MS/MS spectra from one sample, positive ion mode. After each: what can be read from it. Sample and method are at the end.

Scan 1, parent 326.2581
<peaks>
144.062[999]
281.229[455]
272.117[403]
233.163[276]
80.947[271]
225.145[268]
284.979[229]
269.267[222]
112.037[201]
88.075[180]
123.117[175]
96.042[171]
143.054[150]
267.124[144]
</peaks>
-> Small ions: 123.117 C9H15+. Formula: undetermined. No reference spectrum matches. Observed at 1034 s.

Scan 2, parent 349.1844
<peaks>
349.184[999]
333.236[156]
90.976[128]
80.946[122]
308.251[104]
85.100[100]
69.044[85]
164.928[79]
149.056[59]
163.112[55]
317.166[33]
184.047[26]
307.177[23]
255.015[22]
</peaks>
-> Small ions: 163.112 C11H15O+, 85.100 C6H13+, 69.044 C3H5N2+. Formula: undetermined. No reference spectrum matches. Observed at 1122 s.

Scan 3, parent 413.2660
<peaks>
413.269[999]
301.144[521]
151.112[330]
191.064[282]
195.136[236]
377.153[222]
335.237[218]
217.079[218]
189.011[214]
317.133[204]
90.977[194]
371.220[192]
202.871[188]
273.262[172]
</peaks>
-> Neutral losses: C3H6 to 371.220. Small ions: 151.112 C10H15O+. Formula: undetermined. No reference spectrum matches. Observed at 1045 s.

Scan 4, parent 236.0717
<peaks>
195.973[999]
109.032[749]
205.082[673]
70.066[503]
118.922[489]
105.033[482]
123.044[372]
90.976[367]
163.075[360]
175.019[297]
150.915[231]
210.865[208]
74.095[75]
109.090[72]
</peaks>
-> Small ions: 70.066 C4H8N+. Often a marker: 70.066 (proline immonium); isomers are possible. Formula: undetermined. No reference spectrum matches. Observed at 923 s.

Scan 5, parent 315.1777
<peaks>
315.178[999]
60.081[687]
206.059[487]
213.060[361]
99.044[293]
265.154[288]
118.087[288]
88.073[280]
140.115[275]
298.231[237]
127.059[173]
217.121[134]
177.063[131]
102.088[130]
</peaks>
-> Small ions: 118.087 C5H12NO2+, 99.044 C5H7O2+, 60.081 C3H10N+. Formula: undetermined. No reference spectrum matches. Observed at 773 s.

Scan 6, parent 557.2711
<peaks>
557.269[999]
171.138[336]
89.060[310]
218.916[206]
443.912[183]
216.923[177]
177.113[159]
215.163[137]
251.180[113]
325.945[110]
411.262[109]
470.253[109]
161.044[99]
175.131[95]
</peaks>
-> Tentative composition C29H42NaO9+. Observed at 1086 s.

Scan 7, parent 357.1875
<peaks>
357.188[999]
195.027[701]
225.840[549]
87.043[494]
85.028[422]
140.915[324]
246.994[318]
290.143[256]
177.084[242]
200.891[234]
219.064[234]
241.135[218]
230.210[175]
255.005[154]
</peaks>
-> Small ions: 87.043 C4H7O2+, 85.028 C4H5O2+. Formula: undetermined. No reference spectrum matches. Observed at 894 s.

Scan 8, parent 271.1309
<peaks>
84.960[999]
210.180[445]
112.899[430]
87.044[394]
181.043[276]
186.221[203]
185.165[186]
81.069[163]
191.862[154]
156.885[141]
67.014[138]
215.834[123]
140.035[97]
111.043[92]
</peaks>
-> Small ions: 140.035 C6H6NO3+, 87.044 C4H7O2+, 81.069 C6H9+. Formula: undetermined. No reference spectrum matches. Observed at 912 s.

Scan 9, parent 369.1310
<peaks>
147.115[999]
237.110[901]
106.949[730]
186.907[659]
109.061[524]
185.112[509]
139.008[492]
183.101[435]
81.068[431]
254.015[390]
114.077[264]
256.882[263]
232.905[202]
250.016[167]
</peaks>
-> Tentative composition C19H22NaO6+. Observed at 784 s.

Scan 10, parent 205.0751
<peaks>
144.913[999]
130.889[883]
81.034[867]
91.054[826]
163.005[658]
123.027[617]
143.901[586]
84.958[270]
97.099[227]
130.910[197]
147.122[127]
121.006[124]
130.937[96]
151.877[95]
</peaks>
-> Small ions: 81.034 C5H5O+. Formula: undetermined. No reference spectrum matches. Observed at 765 s.

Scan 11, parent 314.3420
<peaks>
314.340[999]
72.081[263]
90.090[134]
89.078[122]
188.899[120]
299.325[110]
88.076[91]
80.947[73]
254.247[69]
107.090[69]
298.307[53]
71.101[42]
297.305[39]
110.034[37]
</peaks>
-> Tentative composition C20H44NO+. A better scan would help confirm this. Observed at 1130 s.

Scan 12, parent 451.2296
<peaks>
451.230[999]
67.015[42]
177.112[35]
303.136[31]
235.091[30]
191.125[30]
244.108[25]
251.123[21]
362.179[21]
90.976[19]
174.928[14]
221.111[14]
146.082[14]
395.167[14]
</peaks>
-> Neutral losses: C4H8 to 395.167. Small ions: 146.082 C6H12NO3+. Formula: undetermined. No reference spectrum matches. Observed at 944 s.

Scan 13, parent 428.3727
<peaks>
309.279[999] "C20H37O2+ (loss of C5H13NO2)"
310.284[217]
90.977[207]
428.370[131] "C25H50NO4+ precursor"
73.029[94] "C3H5O2+"
67.053[76]
69.070[74] "C5H9+"
109.102[73] "C8H13+"
398.251[45]
311.290[41]
113.097[38]
282.222[38]
299.162[37]
346.235[34]
</peaks>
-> The ion is C25H50NO4+. A better scan would help confirm this. Estimated probability 0.94. Observed at 1146 s.

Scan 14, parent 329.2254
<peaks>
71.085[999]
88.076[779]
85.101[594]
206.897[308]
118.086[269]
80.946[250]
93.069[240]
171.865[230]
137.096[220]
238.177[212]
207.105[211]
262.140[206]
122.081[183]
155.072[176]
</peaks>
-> Small ions: 122.081 C4H12NO3+, 118.086 C5H12NO2+, 88.076 C4H10NO+, 85.101 C6H13+, 71.085 C5H11+. Candidate ion formulas, none certain: C17H33N2O2S+ (44% of fragment height). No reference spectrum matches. Observed at 1081 s.

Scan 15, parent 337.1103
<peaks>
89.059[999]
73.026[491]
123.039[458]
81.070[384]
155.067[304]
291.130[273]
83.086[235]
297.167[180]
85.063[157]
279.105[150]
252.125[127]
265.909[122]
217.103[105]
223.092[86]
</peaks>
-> Small ions: 89.059 C4H9O2+, 83.086 C6H11+, 81.070 C6H9+. Often a marker: 89.059 (polyethylene glycol unit); isomers are possible. Formula: undetermined. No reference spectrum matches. Observed at 752 s.

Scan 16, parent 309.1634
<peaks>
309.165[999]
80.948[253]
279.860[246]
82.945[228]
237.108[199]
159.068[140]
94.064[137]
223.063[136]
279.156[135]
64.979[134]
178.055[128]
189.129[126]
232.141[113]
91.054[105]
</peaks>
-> Small ions: 94.064 C6H8N+, 91.054 C7H7+. Often a marker: 91.054 (benzyl or tropylium); isomers are possible. Formula: undetermined. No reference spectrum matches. Observed at 763 s.

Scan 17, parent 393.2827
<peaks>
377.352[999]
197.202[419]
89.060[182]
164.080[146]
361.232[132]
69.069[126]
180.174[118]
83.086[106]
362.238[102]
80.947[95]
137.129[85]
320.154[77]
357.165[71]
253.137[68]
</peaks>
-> Small ions: 89.060 C4H9O2+, 83.086 C6H11+, 69.069 C5H9+. Often a marker: 89.060 (polyethylene glycol unit); isomers are possible. Formula: undetermined. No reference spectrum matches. Observed at 1110 s.

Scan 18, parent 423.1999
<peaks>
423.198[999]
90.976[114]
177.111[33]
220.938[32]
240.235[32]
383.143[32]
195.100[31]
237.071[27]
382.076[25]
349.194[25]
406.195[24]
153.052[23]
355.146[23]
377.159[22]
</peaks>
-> Neutral losses: C2H6O to 377.159. Formula: undetermined. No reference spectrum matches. Observed at 1045 s.

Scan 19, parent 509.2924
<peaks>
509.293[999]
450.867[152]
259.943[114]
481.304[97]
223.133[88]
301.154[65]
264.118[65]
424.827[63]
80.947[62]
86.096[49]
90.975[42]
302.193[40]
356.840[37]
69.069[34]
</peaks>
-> Small ions: 86.096 C5H12N+, 69.069 C5H9+. Often a marker: 86.096 (leucine or isoleucine immonium); isomers are possible. Formula: undetermined. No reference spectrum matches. Observed at 774 s.

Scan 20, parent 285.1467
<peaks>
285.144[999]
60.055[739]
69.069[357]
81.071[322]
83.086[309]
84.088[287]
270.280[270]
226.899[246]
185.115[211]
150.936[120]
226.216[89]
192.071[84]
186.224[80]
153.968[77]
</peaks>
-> Small ions: 83.086 C6H11+, 69.069 C5H9+. Formula: undetermined. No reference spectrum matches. Observed at 958 s.

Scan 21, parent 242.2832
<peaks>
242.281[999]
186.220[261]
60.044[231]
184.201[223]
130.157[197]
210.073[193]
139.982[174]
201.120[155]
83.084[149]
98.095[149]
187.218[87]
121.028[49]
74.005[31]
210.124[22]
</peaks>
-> Neutral losses: C4H8 to 186.220. Formula: undetermined. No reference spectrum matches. Observed at 978 s.

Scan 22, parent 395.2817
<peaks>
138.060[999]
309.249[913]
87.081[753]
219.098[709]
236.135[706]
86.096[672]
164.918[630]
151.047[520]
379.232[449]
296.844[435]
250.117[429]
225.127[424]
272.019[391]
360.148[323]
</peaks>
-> Small ions: 87.081 C5H11O+, 86.096 C5H12N+. Often a marker: 86.096 (leucine or isoleucine immonium); isomers are possible. Formula: undetermined. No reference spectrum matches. Observed at 1013 s.

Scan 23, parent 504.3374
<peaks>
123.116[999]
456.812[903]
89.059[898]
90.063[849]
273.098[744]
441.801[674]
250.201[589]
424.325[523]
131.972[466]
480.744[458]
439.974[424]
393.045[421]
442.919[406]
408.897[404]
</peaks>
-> Small ions: 123.116 C9H15+, 89.059 C4H9O2+. Often a marker: 89.059 (polyethylene glycol unit); isomers are possible. Formula: undetermined. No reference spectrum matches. Observed at 777 s.

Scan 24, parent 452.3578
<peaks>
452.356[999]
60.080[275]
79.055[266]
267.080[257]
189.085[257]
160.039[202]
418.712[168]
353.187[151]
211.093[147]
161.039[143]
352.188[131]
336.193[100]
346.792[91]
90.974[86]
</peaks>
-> Small ions: 79.055 C6H7+, 60.080 C3H10N+. Formula: undetermined. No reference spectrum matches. Observed at 790 s.

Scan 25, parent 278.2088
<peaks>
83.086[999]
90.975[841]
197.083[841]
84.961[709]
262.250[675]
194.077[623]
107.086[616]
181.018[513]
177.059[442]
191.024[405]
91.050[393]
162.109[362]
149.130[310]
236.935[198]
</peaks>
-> Small ions: 83.086 C6H11+. Formula: undetermined. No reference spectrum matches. Observed at 1062 s.

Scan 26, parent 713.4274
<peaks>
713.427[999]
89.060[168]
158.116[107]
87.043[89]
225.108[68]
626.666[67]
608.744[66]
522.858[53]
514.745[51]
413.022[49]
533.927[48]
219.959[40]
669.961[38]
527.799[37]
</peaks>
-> Small ions: 89.060 C4H9O2+, 87.043 C4H7O2+. Often a marker: 89.060 (polyethylene glycol unit); isomers are possible. Formula: undetermined. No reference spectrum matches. Observed at 913 s.

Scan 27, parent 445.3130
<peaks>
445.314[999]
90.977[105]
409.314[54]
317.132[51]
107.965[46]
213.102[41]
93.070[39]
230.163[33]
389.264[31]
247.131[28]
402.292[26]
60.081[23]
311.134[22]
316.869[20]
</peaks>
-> Tentative composition C22H46NaO7+. This ion alone may not settle the call. Observed at 1162 s.

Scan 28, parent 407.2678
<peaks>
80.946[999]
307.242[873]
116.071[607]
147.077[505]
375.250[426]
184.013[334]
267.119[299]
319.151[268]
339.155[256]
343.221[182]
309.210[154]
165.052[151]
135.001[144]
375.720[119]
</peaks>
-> Small ions: 147.077 C5H11N2O3+, 116.071 C5H10NO2+. Formula: undetermined. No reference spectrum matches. Observed at 1092 s.

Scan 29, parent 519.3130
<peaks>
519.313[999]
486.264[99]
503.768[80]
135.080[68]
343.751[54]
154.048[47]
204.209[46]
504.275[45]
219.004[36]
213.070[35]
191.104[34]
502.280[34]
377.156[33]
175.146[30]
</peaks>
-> Tentative composition C24H48NaO10+. This ion alone may not settle the call. Observed at 1075 s.

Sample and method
Sample origin: Homo sapiens
Acquired on: 6540 Q-TOF LC/MS
Material: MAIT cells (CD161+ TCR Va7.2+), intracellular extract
Treatment: unstimulated control
Time: 16 h
Project: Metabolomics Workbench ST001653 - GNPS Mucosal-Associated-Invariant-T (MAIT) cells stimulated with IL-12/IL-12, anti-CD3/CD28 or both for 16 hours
